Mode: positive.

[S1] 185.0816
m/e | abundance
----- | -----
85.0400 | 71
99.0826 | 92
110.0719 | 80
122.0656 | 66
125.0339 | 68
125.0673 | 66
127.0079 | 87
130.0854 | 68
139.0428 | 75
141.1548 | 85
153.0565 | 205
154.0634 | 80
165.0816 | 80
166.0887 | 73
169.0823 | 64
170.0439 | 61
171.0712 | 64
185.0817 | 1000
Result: Composition C9H13O4+; not identified further. A better scan would help confirm this. Retention 2.2 min.

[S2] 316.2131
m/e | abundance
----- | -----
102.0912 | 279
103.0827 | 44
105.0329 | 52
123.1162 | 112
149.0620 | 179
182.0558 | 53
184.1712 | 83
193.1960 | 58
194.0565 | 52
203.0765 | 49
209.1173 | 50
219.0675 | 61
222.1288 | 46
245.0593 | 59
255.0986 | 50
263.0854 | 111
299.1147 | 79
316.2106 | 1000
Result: Tentative composition C16H30NO5+. A better scan would help confirm this. Retention 2.2 min.

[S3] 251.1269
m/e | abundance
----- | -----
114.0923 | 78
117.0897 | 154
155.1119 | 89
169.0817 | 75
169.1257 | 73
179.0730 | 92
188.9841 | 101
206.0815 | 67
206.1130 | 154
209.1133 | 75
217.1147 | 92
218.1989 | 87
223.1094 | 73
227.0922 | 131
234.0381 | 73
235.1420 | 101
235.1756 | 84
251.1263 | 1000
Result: Tentative composition C12H20NaO4+. A better scan would help confirm this. Retention 2.2 min.

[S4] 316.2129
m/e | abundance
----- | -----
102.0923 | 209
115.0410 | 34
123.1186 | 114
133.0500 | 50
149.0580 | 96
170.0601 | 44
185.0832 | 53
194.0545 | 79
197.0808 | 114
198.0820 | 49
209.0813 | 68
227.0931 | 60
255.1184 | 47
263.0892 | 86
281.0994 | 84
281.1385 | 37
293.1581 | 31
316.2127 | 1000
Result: Composition C16H30NO5+; not identified further. A better scan would help confirm this. Retention 2.2 min.

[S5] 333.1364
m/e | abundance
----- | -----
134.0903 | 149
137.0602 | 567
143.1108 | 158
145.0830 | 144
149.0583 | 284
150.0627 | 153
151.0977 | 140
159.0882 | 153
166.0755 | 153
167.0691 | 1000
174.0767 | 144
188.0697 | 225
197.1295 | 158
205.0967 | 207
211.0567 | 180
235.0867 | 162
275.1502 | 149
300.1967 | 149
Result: Tentative composition C18H21O6+. A better scan would help confirm this. Some main peaks are unassigned, so the spectrum may be mixed. Retention 2.2 min.

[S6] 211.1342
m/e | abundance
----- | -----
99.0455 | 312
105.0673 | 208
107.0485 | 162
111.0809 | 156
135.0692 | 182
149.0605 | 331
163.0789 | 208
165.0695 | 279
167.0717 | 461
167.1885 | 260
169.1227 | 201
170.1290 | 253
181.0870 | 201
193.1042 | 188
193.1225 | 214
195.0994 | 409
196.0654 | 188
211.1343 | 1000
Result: Composition C12H19O3+; not identified further. A better scan would help confirm this. Retention 2.3 min.

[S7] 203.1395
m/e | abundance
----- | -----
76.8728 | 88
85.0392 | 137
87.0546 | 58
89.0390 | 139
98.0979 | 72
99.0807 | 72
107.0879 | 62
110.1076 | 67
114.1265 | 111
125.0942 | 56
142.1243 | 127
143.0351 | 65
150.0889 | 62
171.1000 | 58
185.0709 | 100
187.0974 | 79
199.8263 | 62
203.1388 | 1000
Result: Mass differences fit C6H6 to 125.0942. Small ions: 142.1243 C8H16NO+, 114.1265 C7H16N+, 98.0979 C6H12N+, 87.0546 C3H7N2O+, 85.0392 C3H5N2O+. Formula candidates: C9H19N2O3+ 0.17. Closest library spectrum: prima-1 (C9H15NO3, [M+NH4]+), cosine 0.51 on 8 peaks; too weak to name it. Retention 2.3 min.

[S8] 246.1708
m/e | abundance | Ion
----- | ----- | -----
89.0483 | 120 | 
95.0500 | 290 | C6H7O+
99.0439 | 330 | C5H7O2+
135.0868 | 141 | 
151.1131 | 239 | C10H15O+ (C2H9NO3 lost)
153.0919 | 370 | C9H13O2+ (C3H11NO2 lost)
169.0636 | 109 | 
169.1211 | 159 | C10H17O2+ (C2H7NO2 lost)
170.1269 | 199 | 
175.1111 | 112 | C12H15O+ (H9NO3 lost)
193.0992 | 116 | 
193.1241 | 293 | C12H17O2+ (2 H2O + NH3 lost)
202.1097 | 123 | C9H16NO4+ (C3H8 lost)
205.0765 | 109 | 
211.1355 | 1000 | C12H19O3+ (H2O + NH3 lost)
212.1362 | 174 | 
213.1074 | 109 | 
229.1411 | 475 | C12H21O4+ (NH3 lost)
Result: Tentative composition C12H24NO4+. (p = 0.77). Retention 2.4 min.

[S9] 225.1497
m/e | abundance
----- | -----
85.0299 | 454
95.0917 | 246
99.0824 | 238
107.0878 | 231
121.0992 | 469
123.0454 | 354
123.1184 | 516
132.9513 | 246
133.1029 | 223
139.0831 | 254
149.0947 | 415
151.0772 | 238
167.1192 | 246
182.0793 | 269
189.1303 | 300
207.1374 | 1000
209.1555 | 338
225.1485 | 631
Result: Tentative composition C13H21O3+. Retention 2.4 min.

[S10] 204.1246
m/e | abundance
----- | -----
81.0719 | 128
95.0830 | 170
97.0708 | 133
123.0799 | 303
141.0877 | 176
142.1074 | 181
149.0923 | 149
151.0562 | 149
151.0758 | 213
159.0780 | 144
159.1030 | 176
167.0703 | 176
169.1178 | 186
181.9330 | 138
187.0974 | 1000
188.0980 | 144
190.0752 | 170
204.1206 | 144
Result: Tentative composition C9H18NO4+. Retention 2.4 min.

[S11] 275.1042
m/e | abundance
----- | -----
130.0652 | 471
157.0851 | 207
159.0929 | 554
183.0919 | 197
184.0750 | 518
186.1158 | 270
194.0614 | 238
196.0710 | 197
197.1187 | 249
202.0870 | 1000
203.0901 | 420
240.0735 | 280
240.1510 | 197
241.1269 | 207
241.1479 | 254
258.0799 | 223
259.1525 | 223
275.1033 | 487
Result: Mass differences fit NH3 to 258.0799. Formula candidates: C14H15N2O4+ 0.26. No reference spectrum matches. Retention 2.4 min.

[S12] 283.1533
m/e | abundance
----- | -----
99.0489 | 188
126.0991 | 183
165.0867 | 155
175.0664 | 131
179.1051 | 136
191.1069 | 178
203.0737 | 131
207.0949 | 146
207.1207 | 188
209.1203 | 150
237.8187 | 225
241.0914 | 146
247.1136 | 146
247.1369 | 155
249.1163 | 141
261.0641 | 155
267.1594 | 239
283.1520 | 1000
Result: Tentative composition C15H23O5+. Some main peaks are unassigned, so the spectrum may be mixed. Retention 2.4 min.

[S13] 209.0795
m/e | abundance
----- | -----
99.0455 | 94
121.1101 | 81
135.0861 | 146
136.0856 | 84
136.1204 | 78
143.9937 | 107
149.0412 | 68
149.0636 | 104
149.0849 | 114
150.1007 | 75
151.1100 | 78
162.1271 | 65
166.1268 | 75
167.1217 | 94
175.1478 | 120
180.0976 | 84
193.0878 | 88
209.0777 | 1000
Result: Tentative composition C9H14NaO4+. A better scan would help confirm this. Retention 2.5 min.

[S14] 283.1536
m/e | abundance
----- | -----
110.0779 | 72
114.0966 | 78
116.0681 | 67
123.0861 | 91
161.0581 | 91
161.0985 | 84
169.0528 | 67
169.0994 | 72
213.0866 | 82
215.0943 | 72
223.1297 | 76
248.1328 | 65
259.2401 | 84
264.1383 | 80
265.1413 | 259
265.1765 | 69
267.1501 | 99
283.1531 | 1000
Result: Tentative composition C15H23O5+. A better scan would help confirm this. Retention 2.5 min.

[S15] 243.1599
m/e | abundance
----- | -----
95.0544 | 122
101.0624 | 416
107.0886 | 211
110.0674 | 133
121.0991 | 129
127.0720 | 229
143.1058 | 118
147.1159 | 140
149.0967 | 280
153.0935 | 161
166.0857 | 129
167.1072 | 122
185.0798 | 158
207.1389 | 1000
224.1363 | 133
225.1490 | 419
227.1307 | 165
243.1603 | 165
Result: Tentative composition C13H23O4+. Retention 2.5 min.

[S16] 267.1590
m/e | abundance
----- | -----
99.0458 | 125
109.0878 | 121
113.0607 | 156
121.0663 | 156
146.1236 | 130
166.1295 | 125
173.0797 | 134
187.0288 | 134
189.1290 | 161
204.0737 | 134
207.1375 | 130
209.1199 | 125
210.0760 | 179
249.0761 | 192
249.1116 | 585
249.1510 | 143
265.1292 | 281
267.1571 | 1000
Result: Tentative composition C15H23O4+. Retention 2.5 min.

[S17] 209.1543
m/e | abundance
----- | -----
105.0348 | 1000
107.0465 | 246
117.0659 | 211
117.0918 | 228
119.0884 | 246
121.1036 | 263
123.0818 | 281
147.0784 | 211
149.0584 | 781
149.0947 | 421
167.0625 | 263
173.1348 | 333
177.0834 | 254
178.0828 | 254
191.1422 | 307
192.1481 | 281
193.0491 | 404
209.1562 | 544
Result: Tentative composition C13H21O2+. Some main peaks are unassigned, so the spectrum may be mixed. Retention 2.5 min.

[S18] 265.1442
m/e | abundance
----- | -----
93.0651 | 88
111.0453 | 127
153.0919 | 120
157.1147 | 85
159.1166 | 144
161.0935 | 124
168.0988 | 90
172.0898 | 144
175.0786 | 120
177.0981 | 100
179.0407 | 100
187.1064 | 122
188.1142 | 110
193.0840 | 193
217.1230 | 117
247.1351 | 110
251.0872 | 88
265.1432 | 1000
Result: Tentative composition C15H21O4+. Retention 2.5 min.

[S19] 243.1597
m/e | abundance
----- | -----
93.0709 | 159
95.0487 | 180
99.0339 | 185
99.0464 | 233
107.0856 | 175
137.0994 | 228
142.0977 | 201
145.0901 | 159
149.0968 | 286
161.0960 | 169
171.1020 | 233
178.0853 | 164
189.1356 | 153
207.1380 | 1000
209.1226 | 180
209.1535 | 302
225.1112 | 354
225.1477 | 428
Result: Tentative composition C13H23O4+. Some main peaks are unassigned, so the spectrum may be mixed. Retention 2.5 min.

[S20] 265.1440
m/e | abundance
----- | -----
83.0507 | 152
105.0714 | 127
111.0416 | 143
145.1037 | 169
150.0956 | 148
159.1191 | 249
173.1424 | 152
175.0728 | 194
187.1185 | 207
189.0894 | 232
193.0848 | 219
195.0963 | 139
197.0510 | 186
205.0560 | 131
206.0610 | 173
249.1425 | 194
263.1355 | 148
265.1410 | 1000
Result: Tentative composition C13H22NaO4+. This ion alone may not settle the call. Some main peaks are unassigned, so the spectrum may be mixed. Retention 2.5 min.

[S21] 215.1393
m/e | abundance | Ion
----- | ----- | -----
95.0466 | 55 | 
95.0854 | 47 | C7H11+
119.0837 | 45 | C9H11+ (CH8N2O3 lost)
126.0644 | 48 | 
126.1292 | 58 | C8H16N+ (C2H3NO3 lost)
137.0937 | 63 | C4H13N2O3+ (C6H6 lost)
143.0439 | 48 | C5H7N2O3+ (C5H12 lost)
151.1112 | 52 | 
154.1215 | 133 | C9H16NO+ (CH3NO2 lost)
155.1065 | 277 | C9H15O2+ (CH4N2O lost)
157.0671 | 52 | 
157.1220 | 47 | C9H17O2+ (CH2N2O lost)
172.1345 | 197 | C9H18NO2+ (HNCO lost)
173.0577 | 93 | 
185.0808 | 44 | 
197.1238 | 68 | 
199.0958 | 60 | 
215.1383 | 1000 | precursor
Result: [M+H]+ of C10H18N2O3; best candidate, uncertain: Dethiobiotin, CC1NC(=O)NC1CCCCCC(=O)O. A better scan would help confirm this. (p = 0.69). Retention 2.6 min.
Ranked candidates for C10H18N2O3 [M+H]+: Dethiobiotin, CC1NC(=O)NC1CCCCCC(=O)O, p=0.69; other, p=0.31

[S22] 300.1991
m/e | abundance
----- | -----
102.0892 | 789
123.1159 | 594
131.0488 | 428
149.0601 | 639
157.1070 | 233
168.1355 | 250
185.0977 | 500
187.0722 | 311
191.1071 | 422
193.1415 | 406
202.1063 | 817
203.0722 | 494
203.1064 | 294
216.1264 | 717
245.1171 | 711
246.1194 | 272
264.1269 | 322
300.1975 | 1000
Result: No formula scored well. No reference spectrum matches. Retention 2.6 min.

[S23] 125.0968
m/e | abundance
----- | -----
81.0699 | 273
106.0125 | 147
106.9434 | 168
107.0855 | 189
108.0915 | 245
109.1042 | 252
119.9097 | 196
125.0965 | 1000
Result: Tentative composition C8H13O+. Retention 2.6 min.

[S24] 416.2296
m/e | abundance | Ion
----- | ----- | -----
89.0601 | 67 | C4H9O2+
111.1041 | 67 | 
123.1140 | 87 | 
124.1114 | 62 | C8H14N+
133.0871 | 171 | C6H13O3+
154.1226 | 140 | C9H16NO+
172.1317 | 76 | C9H18NO2+
177.1089 | 132 | 
178.0880 | 61 | C10H12NO2+
197.1287 | 81 | 
202.1083 | 647 | C9H16NO4+
203.1068 | 104 | C13H15O2+
215.1341 | 199 | 
216.1251 | 185 | C10H18NO4+
217.1254 | 70 | 
219.1319 | 76 | 
221.1425 | 110 | 
416.2292 | 1000 | precursor
Result: Likely formula C20H33NO8 ([M+H]+, ion C20H34NO8+). A better scan would help confirm this. (p = 0.88). Retention 2.6 min.
Ranked candidates for C20H33NO8 [M+H]+: COC(=O)CCC(=O)OCCN1C(C)(C)CC(OC(=O)CCC(=O)O)CC1(C)C (in silico), p=0.14; other, p=0.86

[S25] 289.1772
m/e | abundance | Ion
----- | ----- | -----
86.0463 | 162 | 
93.0728 | 157 | 
118.0872 | 181 | C5H12NO2+
128.0696 | 456 | C6H10NO2+
146.0969 | 142 | C10H12N+
174.0761 | 1000 | C7H12NO4+
175.0752 | 186 | C11H11O2+
193.1319 | 181 | C11H17N2O+ (C2H8O4 lost)
197.1322 | 152 | 
202.1027 | 196 | 
209.1139 | 152 | C7H17N2O5+ (C6H8 lost)
234.0678 | 177 | 
242.1751 | 353 | 
243.1799 | 157 | 
246.1724 | 603 | C12H24NO4+ (HNCO lost)
252.1486 | 147 | 
253.1710 | 147 | 
255.0822 | 172 | 
Result: Tentative composition C13H25N2O5+. A better scan would help confirm this. (p = 0.69). Retention 2.6 min.
Ranked candidates for C13H24N2O5 [M+H]+: 5-amino-2-(3-hydroxyoctanoylamino)-5-oxopentanoic acid, CCCCCC(O)CC(=O)NC(CCC(N)=O)C(=O)O (in silico), p=0.07; CCCCC(C)(O)CC(=O)NC(CCC(N)=O)C(=O)O, p=0.05; other, p=0.88

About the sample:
Organism: Homo sapiens
Acquired on: maXis
Run details: clinical group: healthy; time: Week 11; material: skin swab, lower back; method: reverse phase C18, positive ESI, Maxis Impact II
Project: Lululemon clothes study
MassIVE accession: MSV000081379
